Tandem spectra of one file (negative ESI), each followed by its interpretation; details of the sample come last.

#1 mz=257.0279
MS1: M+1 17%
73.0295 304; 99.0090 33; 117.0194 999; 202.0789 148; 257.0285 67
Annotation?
No annotation. Retention time: 1.1 min. Collision energy 40.

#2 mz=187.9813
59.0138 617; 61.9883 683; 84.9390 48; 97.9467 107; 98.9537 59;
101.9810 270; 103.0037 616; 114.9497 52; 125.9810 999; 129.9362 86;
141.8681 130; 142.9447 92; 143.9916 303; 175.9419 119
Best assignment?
Precursor loses CO2 to 143.9916, C3H2O3 to 101.9810. Retention time: 1.2 min. Collision energy 40.

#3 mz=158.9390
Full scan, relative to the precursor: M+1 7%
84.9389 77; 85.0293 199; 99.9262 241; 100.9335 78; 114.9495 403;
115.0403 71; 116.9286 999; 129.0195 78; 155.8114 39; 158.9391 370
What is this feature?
Likely inorganic or metal-containing ion. Retention time: 1.2 min. Collision energy 40.

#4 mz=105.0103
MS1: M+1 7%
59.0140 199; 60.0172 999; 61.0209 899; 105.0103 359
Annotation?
Precursor loses CO2 to 61.0209. Retention time: 1.1 min. Collision energy 40.

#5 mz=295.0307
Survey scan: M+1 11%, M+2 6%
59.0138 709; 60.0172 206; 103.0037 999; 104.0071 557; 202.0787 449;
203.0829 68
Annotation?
No annotation. Retention time: 1.1 min. Collision energy 40.

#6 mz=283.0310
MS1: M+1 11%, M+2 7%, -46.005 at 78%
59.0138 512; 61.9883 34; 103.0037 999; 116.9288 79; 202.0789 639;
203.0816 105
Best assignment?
Unassigned. Retention time: 1.2 min. Collision energy 40.

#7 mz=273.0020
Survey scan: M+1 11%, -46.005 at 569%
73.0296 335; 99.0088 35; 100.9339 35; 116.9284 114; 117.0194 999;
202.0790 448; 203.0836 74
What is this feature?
Tentative composition C7H10ClO9-. This ion alone may not settle the call. Retention time: 1.1 min. Collision energy 40.
Assigned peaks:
- 73.0296: C3H5O2- loss of C4H5ClO7
- 117.0194: C4H5O4- loss of C3H5ClO5

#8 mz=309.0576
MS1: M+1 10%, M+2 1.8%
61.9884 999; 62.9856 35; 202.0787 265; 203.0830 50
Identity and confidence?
Tentative formulas, best first: C9H13N2O10- (score 0.55, explains 44%). Retention time: 1.2 min. Collision energy 40.

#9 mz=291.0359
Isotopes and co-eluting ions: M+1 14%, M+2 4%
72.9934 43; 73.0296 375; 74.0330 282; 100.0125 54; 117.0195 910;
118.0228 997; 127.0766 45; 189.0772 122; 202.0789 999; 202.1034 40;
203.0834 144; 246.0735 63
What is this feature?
Tentative composition C10H11O10-. This ion alone may not settle the call. Much of the strong signal is not assigned to this ion. Retention time: 1.1 min. Collision energy 40.

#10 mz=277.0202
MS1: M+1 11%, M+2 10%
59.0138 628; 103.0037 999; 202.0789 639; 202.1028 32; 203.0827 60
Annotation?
No confident match or formula. Retention time: 1.1 min. Collision energy 40.

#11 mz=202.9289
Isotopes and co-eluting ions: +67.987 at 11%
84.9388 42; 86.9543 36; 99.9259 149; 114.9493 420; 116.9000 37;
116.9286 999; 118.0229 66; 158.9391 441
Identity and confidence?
Likely inorganic or metal-containing ion. Retention time: 1.2 min. Collision energy 40.

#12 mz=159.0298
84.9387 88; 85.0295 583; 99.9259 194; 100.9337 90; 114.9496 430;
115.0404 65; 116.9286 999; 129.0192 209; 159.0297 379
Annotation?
Likely formula C6H8O5 ([M-H]-, ion C6H7O5-). Much of the strong signal is not assigned to this ion. The spectrum may be mixed. Retention time: 1.2 min. Collision energy 40.

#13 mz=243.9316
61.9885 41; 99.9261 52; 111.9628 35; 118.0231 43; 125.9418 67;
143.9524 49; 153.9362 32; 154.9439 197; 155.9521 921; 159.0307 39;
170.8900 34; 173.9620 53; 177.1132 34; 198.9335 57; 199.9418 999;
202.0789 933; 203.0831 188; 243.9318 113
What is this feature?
Likely inorganic or metal-containing ion. Retention time: 1.2 min. Collision energy 40.

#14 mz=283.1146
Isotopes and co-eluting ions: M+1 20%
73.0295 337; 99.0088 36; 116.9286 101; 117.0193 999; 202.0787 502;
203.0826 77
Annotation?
No annotation. Retention time: 1.1 min. Collision energy 40.

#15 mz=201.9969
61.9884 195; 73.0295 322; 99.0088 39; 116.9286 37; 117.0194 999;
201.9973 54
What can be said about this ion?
No annotation. The spectrum may be mixed. Retention time: 1.1 min. Collision energy 40.

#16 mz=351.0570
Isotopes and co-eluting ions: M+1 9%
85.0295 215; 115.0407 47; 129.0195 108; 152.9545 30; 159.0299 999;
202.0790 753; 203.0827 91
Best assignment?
Tentative composition C8H12ClN8O6-. This ion alone may not settle the call. Retention time: 1.1 min. Collision energy 40.

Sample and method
Instrument: Thermo Orbitrap Exploris 240
Study design: Gastrolobium bilobum plants were studied to find the biosynthetic pathway leading to fluoroacetate. Plants were grown with or without sodium fluoride or fed 13C-labelled precursors, and different tissues were extracted and analysed by untargeted HILIC LC-MS.
Run type: pooled QC
Sample metadata: tissue factor: Pooled Sample; material: Plant; treatment factor: No Treatment
Study: Untargeted analysis of Gastrolobium bilobum
